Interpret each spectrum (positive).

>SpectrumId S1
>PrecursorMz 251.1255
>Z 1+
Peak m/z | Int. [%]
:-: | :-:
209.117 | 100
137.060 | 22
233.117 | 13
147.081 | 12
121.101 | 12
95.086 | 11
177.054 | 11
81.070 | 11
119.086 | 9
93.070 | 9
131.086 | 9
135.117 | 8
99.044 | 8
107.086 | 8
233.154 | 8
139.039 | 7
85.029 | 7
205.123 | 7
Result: Reads as magnesium adduct ion (MgC14H17N3+). Elutes at 20 s.

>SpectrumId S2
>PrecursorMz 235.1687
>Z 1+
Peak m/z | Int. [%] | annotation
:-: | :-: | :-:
235.169 | 100 | C15H23O2+ precursor
179.106 | 25 | C11H15O2+ (C4H8 lost)
161.060 | 20 | 
57.071 | 19 | C4H9+
100.040 | 18 | 
217.123 | 13 | 
81.070 | 8 | C6H9+
95.086 | 8 | C7H11+
175.148 | 7 | C13H19+ (C2H4O2 lost)
91.054 | 6 | C7H7+
88.022 | 6 | 
105.070 | 5 | C8H9+
189.128 | 5 | C13H17O+ (C2H6O lost)
107.086 | 5 | C8H11+
131.086 | 5 | C10H11+
173.133 | 5 | C13H17+ (C2H6O2 lost)
135.117 | 4 | C10H15+
93.070 | 4 | C7H9+
Result: C15H23O2+; most likely C15H22O2 as [M+H]+. No structure assigned. Elutes at 22 s.

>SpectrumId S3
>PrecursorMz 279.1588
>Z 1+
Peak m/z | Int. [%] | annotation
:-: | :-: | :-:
149.024 | 100 | C8H5O3+
81.070 | 12 | C6H9+
95.086 | 10 | C7H11+
57.070 | 9 | C4H9+
144.066 | 8 | 
133.101 | 8 | C10H13+
71.086 | 8 | C5H11+
97.065 | 7 | C6H9O+
121.101 | 7 | C9H13+
109.101 | 6 | C8H13+
67.055 | 6 | C5H7+
93.070 | 5 | C7H9+
197.793 | 5 | 
83.086 | 5 | C6H11+
59.066 | 5 | 
102.910 | 4 | 
108.015 | 4 | 
Result: C16H23O4+; most likely C16H22O4 as [M+H]+. No structure assigned. Elutes at 24 s.
Ranked candidates for C16H22O4 [M+H]+: Dibutyl phthalate, CCCCOC(=O)c1ccccc1C(=O)OCCCC 30%; Diisobutyl phthalate, CC(C)COC(=O)c1ccccc1C(=O)OCC(C)C 6%; none of these 64%

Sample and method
Source: Homo sapiens
Mass spectrometer: Q Exactive
This injection: extract: methanol; method: C18 positive ESI, Q Exactive; clinical group: healthy; material: urine
Dataset: Amerindians UrbanizationGradient
